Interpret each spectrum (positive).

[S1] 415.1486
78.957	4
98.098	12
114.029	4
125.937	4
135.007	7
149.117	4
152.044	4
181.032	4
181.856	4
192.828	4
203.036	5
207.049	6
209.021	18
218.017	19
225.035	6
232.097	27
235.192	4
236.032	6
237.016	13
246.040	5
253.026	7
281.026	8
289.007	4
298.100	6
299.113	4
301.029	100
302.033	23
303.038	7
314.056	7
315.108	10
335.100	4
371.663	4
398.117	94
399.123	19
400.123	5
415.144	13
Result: [M+H]+ of C17H20F6N2O3; best candidate, uncertain: flecainide, O=C(NCC1CCCCN1)c1cc(OCC(F)(F)F)ccc1OCC(F)(F)F. Likely class: Benzene and substituted derivatives. Estimated probability 0.61. Observed at 219 s.
Chance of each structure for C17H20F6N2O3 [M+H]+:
- 0.61 flecainide, O=C(NCC1CCCCN1)c1cc(OCC(F)(F)F)ccc1OCC(F)(F)F
- 0.08 NCC1CCCCN1C(=O)c1cc(OCC(F)(F)F)ccc1OCC(F)(F)F (in silico)
- 0.31 none of these
Fragment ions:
- 415.144 = C17H21F6N2O3+ (precursor)
- 398.117 = C17H18F6NO3+ loss of NH3
- 301.029 = C11H7F6O3+ loss of C6H14N2
- 298.100 = C13H14F6N+ loss of C4H7NO3
- 237.016 = C9H5F4O3+ loss of C8H16F2N2
- 232.097 = C8H14F4NO2+ loss of C9H7F2NO
- 149.117 = C7H17O3+
- 98.098 = C6H12N+

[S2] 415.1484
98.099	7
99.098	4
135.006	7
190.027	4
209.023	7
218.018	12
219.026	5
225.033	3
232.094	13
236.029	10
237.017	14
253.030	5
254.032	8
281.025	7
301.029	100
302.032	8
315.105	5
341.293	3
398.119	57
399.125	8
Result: [M+H]+ of C17H20F6N2O3; best candidate, uncertain: flecainide, O=C(NCC1CCCCN1)c1cc(OCC(F)(F)F)ccc1OCC(F)(F)F. Estimated probability 0.61. Observed at 236 s.
Chance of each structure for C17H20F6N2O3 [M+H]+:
- 0.61 flecainide, O=C(NCC1CCCCN1)c1cc(OCC(F)(F)F)ccc1OCC(F)(F)F
- 0.08 NCC1CCCCN1C(=O)c1cc(OCC(F)(F)F)ccc1OCC(F)(F)F (in silico)
- 0.31 none of these
Fragment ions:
- 398.119 = C17H18F6NO3+ loss of NH3
- 301.029 = C11H7F6O3+ loss of C6H14N2
- 281.025 = C11H6F5O3+ loss of C6H15FN2
- 237.017 = C9H5F4O3+ loss of C8H16F2N2
- 236.029 = C9H6F4NO2+ loss of C8H15F2NO

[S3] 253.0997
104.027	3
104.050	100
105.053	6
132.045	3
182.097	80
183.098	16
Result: [M+H]+ of C15H12N2O2; best candidate, uncertain: phenytoin, O=C1NC(=O)C(c2ccccc2)(c2ccccc2)N1. Estimated probability 0.70. Observed at 253 s.
Chance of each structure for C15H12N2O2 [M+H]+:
- 0.70 phenytoin, O=C1NC(=O)C(c2ccccc2)(c2ccccc2)N1
- 0.07 5-imino-4,4-diphenyl-1,3-oxazolidin-2-one, N=C1OC(=O)NC1(c1ccccc1)c1ccccc1
- 0.06 5,5-diphenylpyrazolidine-3,4-dione, O=C1NNC(c2ccccc2)(c2ccccc2)C1=O
- 0.04 6,6-diphenyl-4H-1,3,4-oxadiazin-5-one, O=C1NN=COC1(c1ccccc1)c1ccccc1
- 0.13 none of these
Fragment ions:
- 182.097 = C13H12N+ loss of C2HNO2
- 104.050 = C7H6N+ loss of C8H7NO2

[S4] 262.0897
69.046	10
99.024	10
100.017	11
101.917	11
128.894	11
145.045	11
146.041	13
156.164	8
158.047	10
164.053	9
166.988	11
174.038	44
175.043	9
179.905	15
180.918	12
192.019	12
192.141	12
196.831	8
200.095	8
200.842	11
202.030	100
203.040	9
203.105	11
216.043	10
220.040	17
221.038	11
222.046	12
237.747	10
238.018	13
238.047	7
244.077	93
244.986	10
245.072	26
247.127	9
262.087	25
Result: [M+H]+ of C14H12FNO3; best candidate, uncertain: Flumequine, CC1CCc2cc(F)cc3c(=O)c(C(=O)O)cn1c23. Likely class: Quinolines and derivatives. Estimated probability 0.58. Observed at 270 s.
Chance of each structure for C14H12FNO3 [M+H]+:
- 0.58 Flumequine, CC1CCc2cc(F)cc3c(=O)c(C(=O)O)cn1c23
- 0.42 none of these
Fragment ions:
- 262.087 = C14H13FNO3+ (precursor)
- 244.077 = C14H11FNO2+ loss of H2O
- 220.040 = C11H7FNO3+ loss of C3H6
- 216.043 = C12H7FNO2+ loss of C2H6O
- 202.030 = C11H5FNO2+ loss of C3H8O
- 146.041 = C9H5FN+ loss of C5H8O3
- 145.045 = C10H6F+ loss of C4H7NO3

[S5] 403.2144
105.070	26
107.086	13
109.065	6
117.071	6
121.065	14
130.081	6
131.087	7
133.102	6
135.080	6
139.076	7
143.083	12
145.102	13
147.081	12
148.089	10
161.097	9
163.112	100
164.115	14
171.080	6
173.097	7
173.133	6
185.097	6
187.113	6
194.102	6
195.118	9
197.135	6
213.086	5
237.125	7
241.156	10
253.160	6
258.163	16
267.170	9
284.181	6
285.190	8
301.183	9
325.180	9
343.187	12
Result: [M+H]+ of C23H30O6; a weak lead is Cortisone acetate, CC(=O)OCC(=O)C1(O)CCC2C3CCC4=CC(=O)CCC4(C)C3C(=O)CC21C or something close to it. Likely class: Steroids and steroid derivatives. Estimated probability 0.56. Observed at 276 s.
Chance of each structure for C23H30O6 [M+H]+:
- 0.17 Cortisone acetate, CC(=O)OCC(=O)C1(O)CCC2C3CCC4=CC(=O)CCC4(C)C3C(=O)CC21C
- 0.09 CC(=O)OCC(=O)C1(O)CCC2C3CCC4CC(=O)C=CC4(C)C3C(=O)CC21C
- 0.74 none of these
Fragment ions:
- 343.187 = C21H27O4+ loss of C2H4O2
- 325.180 = C21H25O3+ loss of C2H6O3
- 253.160 = C18H21O+ loss of C5H10O5
- 241.156 = C17H21O+ loss of C6H10O5
- 237.125 = C17H17O+ loss of C6H14O5
- 195.118 = C15H15+
- 187.113 = C13H15O+
- 185.097 = C13H13O+
- 173.133 = C13H17+
- 173.097 = C12H13O+
- 171.080 = C12H11O+
- 163.112 = C11H15O+
- 161.097 = C11H13O+
- 147.081 = C10H11O+
- 145.102 = C11H13+
- 143.083 = C11H11+
- 139.076 = C8H11O2+
- 135.080 = C9H11O+
- 133.102 = C10H13+
- 131.087 = C10H11+
- 121.065 = C8H9O+
- 117.071 = C9H9+
- 109.065 = C7H9O+
- 107.086 = C8H11+
- 105.070 = C8H9+

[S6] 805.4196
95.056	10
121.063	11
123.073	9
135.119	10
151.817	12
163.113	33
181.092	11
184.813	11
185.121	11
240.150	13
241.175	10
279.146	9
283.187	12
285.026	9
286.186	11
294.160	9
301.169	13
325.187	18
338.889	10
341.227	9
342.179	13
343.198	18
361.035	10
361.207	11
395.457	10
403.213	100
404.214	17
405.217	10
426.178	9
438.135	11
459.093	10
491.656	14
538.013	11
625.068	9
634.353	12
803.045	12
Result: Likely formula C23H30O6 ([2M+H]+, ion C46H61O12+). This ion alone may not settle the call. Estimated probability 0.71. Observed at 278 s.
Fragment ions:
- 459.093 = C22H19O11+
- 343.198 = C14H31O9+
- 341.227 = C26H29+
- 325.187 = C14H29O8+
- 285.026 = C11H9O9+
- 283.187 = C16H27O4+
- 279.146 = C12H23O7+
- 121.063 = C8H9O+

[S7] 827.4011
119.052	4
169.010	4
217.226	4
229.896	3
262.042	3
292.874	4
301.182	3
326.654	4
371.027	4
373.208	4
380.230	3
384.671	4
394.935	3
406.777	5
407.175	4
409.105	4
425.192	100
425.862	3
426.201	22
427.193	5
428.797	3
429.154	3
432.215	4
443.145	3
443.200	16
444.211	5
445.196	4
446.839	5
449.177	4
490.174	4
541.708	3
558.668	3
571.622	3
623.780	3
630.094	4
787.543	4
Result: [2M+Na]+ of C23H30O6; a weak lead is Cortisone acetate, CC(=O)OCC(=O)C1(O)CCC2C3CCC4=CC(=O)CCC4(C)C3C(=O)CC21C or something close to it. This ion alone may not settle the call. Estimated probability 0.51. Observed at 280 s.
Fragment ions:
- 169.010 = C5H6NaO5+

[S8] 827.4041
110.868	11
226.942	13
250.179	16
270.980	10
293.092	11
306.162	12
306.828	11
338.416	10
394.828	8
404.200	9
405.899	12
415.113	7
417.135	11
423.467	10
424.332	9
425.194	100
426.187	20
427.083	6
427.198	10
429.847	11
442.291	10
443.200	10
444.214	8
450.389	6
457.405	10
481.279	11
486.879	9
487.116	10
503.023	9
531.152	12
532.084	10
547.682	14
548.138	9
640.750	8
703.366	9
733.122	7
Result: Best ion formula, uncertain: C46H60NaO12+. This ion alone may not settle the call. Estimated probability 0.73. Observed at 281 s.
Fragment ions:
- 531.152 = C26H27O12+
- 503.023 = C23H12NaO12+

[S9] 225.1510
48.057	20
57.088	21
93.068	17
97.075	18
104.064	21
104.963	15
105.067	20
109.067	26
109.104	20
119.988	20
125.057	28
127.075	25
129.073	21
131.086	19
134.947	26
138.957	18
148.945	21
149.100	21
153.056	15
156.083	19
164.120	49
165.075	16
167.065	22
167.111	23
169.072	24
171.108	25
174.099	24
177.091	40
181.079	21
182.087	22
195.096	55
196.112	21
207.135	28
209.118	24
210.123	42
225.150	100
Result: Best ion formula, uncertain: C13H21O3+. This scan alone may not settle the call. Much of the strong signal is not assigned to this ion. Observed at 281 s.

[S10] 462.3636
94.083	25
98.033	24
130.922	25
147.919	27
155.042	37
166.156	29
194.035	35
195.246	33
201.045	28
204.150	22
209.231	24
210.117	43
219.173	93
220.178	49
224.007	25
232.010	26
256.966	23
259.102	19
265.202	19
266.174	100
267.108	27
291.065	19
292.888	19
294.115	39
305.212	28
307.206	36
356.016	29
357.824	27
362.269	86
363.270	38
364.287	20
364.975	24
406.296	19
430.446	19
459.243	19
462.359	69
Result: Best ion formula, uncertain: C28H48NO4+. This scan alone may not settle the call. Much of the strong signal is not assigned to this ion. Observed at 284 s.

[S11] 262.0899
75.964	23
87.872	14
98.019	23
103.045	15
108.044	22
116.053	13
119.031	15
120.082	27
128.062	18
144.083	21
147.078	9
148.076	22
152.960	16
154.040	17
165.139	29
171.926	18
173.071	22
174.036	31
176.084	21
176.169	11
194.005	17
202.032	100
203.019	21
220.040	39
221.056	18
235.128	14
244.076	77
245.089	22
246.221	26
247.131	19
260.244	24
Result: Best ion formula, uncertain: C14H13FNO3+. Much of the strong signal is not assigned to this ion. Observed at 288 s.

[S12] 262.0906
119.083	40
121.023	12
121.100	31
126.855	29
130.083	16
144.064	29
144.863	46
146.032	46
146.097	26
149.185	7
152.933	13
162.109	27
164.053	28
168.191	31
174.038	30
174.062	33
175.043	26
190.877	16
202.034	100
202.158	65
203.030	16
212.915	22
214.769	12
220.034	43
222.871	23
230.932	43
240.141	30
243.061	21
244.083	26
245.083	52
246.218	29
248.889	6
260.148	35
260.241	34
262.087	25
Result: Best ion formula, uncertain: C14H13FNO3+. This scan alone may not settle the call. Much of the strong signal is not assigned to this ion. Observed at 289 s.

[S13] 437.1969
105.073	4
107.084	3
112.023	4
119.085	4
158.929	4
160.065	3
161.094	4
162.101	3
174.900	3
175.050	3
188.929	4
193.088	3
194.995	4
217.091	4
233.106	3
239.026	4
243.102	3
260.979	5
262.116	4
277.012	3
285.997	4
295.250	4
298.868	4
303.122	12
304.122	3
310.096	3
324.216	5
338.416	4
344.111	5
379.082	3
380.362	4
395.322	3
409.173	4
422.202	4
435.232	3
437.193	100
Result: Best ion formula, uncertain: C24H30NaO6+. This ion alone may not settle the call. Observed at 313 s.

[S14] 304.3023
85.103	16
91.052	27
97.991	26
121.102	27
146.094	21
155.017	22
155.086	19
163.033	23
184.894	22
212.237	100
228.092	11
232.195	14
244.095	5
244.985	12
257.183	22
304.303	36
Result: [M]+ of C21H38N; a weak lead is Benzododecinium, CCCCCCCCCCCC[N+](C)(C)Cc1ccccc1 or something close to it. Observed at 327 s.

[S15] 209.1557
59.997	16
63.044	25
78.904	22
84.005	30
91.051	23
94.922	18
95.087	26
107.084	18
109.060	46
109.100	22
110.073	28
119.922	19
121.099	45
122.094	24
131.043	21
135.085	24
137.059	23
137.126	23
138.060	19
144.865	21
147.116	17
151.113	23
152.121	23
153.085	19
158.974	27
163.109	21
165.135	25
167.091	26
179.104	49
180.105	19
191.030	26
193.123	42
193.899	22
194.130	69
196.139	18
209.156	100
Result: Best ion formula, uncertain: C13H21O2+. This scan alone may not settle the call. Much of the strong signal is not assigned to this ion. Observed at 347 s.

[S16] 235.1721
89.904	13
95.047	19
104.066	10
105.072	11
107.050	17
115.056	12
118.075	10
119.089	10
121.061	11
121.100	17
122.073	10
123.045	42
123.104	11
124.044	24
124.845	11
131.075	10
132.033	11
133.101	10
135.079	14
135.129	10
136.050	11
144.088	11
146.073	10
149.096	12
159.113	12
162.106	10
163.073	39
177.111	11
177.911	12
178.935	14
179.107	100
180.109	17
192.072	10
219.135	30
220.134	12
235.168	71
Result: Best ion formula, uncertain: C15H23O2+. This scan alone may not settle the call. Observed at 351 s.

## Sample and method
Acquired on: maXis
Preparation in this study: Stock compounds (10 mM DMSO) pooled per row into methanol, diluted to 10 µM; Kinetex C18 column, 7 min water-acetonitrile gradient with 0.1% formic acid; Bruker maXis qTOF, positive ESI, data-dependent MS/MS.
Extract: methanol
Dose: 10 µM
Run type: standard
Title: NIH Pharmacologically Active Library
